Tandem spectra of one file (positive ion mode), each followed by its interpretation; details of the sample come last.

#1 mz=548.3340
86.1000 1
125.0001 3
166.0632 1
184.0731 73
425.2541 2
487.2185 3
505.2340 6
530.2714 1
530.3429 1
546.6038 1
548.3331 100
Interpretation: Ion formula probably C27H51NO8P+. Estimated probability 0.82. RT 1.3 min.
Peak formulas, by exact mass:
- 184.0731 = C5H15NO4P+
- 548.3331 = C27H51NO8P+ (precursor)

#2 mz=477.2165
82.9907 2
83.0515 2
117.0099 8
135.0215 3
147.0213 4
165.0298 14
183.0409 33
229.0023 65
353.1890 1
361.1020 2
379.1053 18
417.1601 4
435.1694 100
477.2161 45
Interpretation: Ion formula probably C22H39O7P2+. Likely class: Benzene and substituted derivatives. Estimated probability 0.74. RT 1.7 min.
Peak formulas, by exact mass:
- 229.0023 = C5H11O6P2+
- 379.1053 = C15H25O7P2+ (loss of C7H14)
- 417.1601 = C19H31O6P2+ (loss of C3H8O)
- 435.1694 = C19H33O7P2+ (loss of C3H6)
- 477.2161 = C22H39O7P2+ (precursor)

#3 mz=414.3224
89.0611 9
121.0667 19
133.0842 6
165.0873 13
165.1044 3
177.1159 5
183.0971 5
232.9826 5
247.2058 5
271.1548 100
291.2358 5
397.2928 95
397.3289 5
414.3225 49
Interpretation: Composition C23H44NO5+; not identified further. A better scan would help confirm this. RT 1.6 min.

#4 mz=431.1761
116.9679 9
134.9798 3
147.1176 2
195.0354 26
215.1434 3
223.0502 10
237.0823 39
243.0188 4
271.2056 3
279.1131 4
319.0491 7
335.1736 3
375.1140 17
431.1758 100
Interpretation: Mass differences fit C4H8 to 375.1140. Low-mass fragments fit 147.1176 C11H15+. RT 1.4 min.

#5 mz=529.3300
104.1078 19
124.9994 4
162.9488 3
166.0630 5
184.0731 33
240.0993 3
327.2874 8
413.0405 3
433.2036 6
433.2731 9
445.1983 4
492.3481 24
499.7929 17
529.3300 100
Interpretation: Low-mass fragments fit 104.1078 C5H14NO+. RT 2.0 min.

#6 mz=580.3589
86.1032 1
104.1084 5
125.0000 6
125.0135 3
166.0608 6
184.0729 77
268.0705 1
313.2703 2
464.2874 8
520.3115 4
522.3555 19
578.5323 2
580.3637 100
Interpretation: Candidate ion formulas, none certain: C26H56NNaO9P+ (81% of fragment height). RT 1.6 min.

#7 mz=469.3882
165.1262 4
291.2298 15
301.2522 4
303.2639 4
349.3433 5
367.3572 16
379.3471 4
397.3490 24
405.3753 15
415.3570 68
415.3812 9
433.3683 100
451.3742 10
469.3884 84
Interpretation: C28H53O5+; most likely C28H52O5 as [M+H]+. No structure assigned. Estimated probability 0.85. RT 1.6 min.
Peak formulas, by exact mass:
- 367.3572 = C24H47O2+ (loss of C4H6O3)
- 397.3490 = C28H45O+ (loss of H8O4)
- 405.3753 = C27H49O2+ (loss of CH2O2 + H2O)
- 415.3570 = C28H47O2+ (loss of 3 H2O)
- 433.3683 = C28H49O3+ (loss of 2 H2O)
- 469.3884 = C28H53O5+ (precursor)

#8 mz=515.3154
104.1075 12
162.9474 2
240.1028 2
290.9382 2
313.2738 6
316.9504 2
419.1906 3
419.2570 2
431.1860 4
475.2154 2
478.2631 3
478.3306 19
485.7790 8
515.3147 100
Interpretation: Low-mass fragments fit 104.1075 C5H14NO+. RT 1.6 min.

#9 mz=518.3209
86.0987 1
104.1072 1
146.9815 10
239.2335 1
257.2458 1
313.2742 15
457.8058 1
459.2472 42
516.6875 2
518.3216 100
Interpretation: Tentatively the lipid LPC 16:0 (C24H50NO7P, [M+Na]+). Estimated probability 0.63. RT 1.5 min.
Peak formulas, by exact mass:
- 146.9815 = C2H5NaO4P+
- 313.2742 = C19H37O3+
- 459.2472 = C21H41NaO7P+ (loss of C3H9N)
- 518.3216 = C24H50NNaO7P+ (precursor)

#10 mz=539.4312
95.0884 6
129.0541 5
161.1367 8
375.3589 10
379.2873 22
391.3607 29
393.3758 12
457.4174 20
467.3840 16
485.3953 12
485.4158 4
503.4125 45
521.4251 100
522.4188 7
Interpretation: Ion formula probably C32H59O6+. A better scan would help confirm this. RT 1.6 min.

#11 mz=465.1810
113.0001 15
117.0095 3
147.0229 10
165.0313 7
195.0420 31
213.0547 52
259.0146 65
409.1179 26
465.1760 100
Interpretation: Candidate ion formulas, none certain: C20H35O8P2+ (100% of fragment height). Mass differences fit C4H8 to 409.1179. RT 1.9 min.

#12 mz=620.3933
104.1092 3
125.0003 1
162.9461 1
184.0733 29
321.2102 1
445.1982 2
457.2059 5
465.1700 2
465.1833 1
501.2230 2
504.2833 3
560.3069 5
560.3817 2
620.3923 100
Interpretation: Ion formula probably C31H59NO9P+. Estimated probability 0.89. RT 1.9 min.
Peak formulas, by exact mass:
- 125.0003 = C2H6O4P+
- 184.0733 = C5H15NO4P+
- 504.2833 = C25H45O8P+•
- 620.3923 = C31H59NO9P+ (precursor)

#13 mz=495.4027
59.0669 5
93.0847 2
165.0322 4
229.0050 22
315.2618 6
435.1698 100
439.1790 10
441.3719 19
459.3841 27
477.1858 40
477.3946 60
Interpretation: Mass differences fit H2O to 477.3946, 2 H2O to 459.3841, 3 H2O to 441.3719. RT 2.0 min.

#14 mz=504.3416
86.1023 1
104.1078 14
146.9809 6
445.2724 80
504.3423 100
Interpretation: Ion formula probably C24H52NNaO6P+. A better scan would help confirm this. RT 2.0 min.

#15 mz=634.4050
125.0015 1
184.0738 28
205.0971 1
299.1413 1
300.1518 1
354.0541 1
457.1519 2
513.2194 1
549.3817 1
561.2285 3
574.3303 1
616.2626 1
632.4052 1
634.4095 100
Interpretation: Ion formula probably C32H61NO9P+. A better scan would help confirm this. Estimated probability 0.67. RT 1.9 min.
Peak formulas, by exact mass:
- 184.0738 = C5H15NO4P+
- 299.1413 = C15H24O4P+
- 634.4095 = C32H61NO9P+ (precursor)

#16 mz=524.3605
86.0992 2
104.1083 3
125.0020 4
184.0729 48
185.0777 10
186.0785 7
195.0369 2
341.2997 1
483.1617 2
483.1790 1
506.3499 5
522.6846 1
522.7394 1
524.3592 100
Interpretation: Ion formula probably C26H53NO7P+. The selected precursor is its M+2 isotope peak. Estimated probability 0.83. RT 1.7 min.

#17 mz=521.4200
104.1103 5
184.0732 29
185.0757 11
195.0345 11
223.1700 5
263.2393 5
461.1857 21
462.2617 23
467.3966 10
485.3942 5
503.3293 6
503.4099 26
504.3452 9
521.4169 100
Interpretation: Mass differences fit H2O to 503.4099. RT 1.7 min.

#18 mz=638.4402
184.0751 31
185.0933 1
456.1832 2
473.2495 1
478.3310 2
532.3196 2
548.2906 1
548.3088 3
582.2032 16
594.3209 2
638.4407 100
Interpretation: Probably PS O-26:0, C32H64NO9P, as [M+H]+. A better scan would help confirm this. Estimated probability 0.70. RT 2.0 min.
Peak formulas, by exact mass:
- 184.0751 = C12H10NO+
- 185.0933 = C6H18O4P+
- 478.3310 = C24H49NO6P+ (loss of C8H16O3)
- 638.4407 = C32H65NO9P+ (precursor)

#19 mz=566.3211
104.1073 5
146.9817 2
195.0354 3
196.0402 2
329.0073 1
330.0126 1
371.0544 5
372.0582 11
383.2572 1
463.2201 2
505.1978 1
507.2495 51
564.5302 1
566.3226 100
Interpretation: C28H50NNaO7P+; most likely C28H50NO7P as [M+Na]+. No structure assigned. Likely class: Glycerophospholipids. Estimated probability 0.97. RT 1.4 min.
Peak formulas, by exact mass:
- 104.1073 = C5H14NO+
- 507.2495 = C25H41NaO7P+ (loss of C3H9N)
- 566.3226 = C28H50NNaO7P+ (precursor)

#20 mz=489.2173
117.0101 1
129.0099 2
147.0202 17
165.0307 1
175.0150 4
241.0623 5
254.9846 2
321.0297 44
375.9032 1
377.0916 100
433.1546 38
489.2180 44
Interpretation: Ion formula probably C23H39O7P2+. Another ion of the same compound would help confirm this. Estimated probability 0.79. RT 2.1 min.
Peak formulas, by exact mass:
- 147.0202 = C5H8O3P+
- 241.0623 = C11H14O4P+
- 321.0297 = C11H15O7P2+ (loss of C12H24)
- 377.0916 = C15H23O7P2+ (loss of C8H16)
- 433.1546 = C19H31O7P2+ (loss of C4H8)
- 489.2180 = C23H39O7P2+ (precursor)

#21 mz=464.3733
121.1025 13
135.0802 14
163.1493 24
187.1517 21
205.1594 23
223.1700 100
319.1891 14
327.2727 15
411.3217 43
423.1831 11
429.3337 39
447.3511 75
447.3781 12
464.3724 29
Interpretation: Ion formula probably C28H50NO4+. A better scan would help confirm this. RT 1.8 min.

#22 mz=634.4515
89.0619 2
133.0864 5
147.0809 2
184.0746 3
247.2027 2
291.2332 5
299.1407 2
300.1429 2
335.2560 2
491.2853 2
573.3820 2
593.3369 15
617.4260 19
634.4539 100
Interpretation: [M+NH4]+ of C33H60O10; best candidate, uncertain: Nonoxynol-9, CCCCCCCCCc1ccc(OCCOCCOCCOCCOCCOCCOCCOCCOCCO)cc1. Likely class: Phenol ethers. A better scan would help confirm this. Estimated probability 0.59. RT 1.4 min.
Chance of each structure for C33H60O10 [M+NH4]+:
- Nonoxynol-9, CCCCCCCCCc1ccc(OCCOCCOCCOCCOCCOCCOCCOCCOCCO)cc1, p=0.59
- CCC(C)CCC(CC)c1ccc(OCCOCCOCCOCCOCCOCCOCCOCCOCCO)cc1, p=0.06
- CCC(C)CC(C)(CC)c1ccc(OCCOCCOCCOCCOCCOCCOCCOCCOCCO)cc1, p=0.06
- CCCCCCC(C)(C)c1ccc(OCCOCCOCCOCCOCCOCCOCCOCCOCCO)cc1, p=0.03
- not listed, p=0.26
Peak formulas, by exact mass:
- 133.0864 = C6H13O3+
- 147.0809 = C10H11O+
- 291.2332 = C19H31O2+
- 300.1429 = C14H22NO6+
- 491.2853 = C24H43O10+ (loss of C9H21N)
- 617.4260 = C33H61O10+ (loss of NH3)
- 634.4539 = C33H64NO10+ (precursor)

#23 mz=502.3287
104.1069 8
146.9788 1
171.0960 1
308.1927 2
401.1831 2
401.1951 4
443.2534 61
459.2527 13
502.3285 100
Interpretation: Probably LPC O-16:1, C24H50NO6P, as [M+Na]+. Estimated probability 0.83. RT 1.9 min.
Peak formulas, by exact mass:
- 104.1069 = C5H14NO+
- 443.2534 = C21H41NaO6P+ (loss of C3H9N)
- 502.3285 = C24H50NNaO6P+ (precursor)

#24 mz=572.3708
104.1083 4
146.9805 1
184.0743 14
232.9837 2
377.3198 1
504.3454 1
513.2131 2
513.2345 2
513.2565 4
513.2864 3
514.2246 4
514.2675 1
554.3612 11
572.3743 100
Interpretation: Ion formula probably C30H55NO7P+. Likely class: Glycerophospholipids. Estimated probability 0.65. RT 1.9 min.
Peak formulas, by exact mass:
- 184.0743 = C5H15NO4P+
- 232.9837 = C7H6O7P+
- 504.3454 = C26H51NO6P+ (loss of C4H4O)
- 554.3612 = C30H53NO6P+ (loss of H2O)
- 572.3743 = C30H55NO7P+ (precursor)

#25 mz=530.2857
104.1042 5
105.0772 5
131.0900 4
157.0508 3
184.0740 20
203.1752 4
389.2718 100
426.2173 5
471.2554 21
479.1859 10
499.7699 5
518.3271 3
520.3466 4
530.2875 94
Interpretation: Ion formula probably C26H45NO8P+. Another ion of the same compound would help confirm this. RT 1.4 min.

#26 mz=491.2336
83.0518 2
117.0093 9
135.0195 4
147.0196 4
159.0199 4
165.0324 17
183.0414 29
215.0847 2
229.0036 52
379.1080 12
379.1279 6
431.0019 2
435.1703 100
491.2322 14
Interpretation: Ion formula probably C23H41O7P2+. Likely class: Benzene and substituted derivatives. Estimated probability 0.59. RT 1.8 min.
Peak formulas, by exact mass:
- 159.0199 = C6H8O3P+
- 229.0036 = C5H11O6P2+
- 379.1080 = C15H25O7P2+ (loss of C8H16)
- 435.1703 = C19H33O7P2+ (loss of C4H8)
- 491.2322 = C23H41O7P2+ (precursor)

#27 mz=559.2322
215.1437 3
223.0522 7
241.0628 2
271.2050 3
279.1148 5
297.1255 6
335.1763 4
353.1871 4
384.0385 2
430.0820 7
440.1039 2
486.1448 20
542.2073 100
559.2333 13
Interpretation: Mass differences fit NH3 to 542.2073. RT 1.4 min.

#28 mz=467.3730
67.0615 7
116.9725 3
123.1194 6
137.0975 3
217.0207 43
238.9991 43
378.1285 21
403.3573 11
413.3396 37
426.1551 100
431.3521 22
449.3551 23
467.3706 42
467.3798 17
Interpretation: Ion formula probably C28H51O5+. A better scan would help confirm this. RT 1.4 min.

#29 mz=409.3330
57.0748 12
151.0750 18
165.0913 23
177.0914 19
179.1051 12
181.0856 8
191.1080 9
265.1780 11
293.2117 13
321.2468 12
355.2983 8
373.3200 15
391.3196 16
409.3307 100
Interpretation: Ion formula probably C25H45O4+. A better scan would help confirm this. RT 2.0 min.

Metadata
Source: Homo sapiens
Material: plasma
Method: QTOF positive mode
Study: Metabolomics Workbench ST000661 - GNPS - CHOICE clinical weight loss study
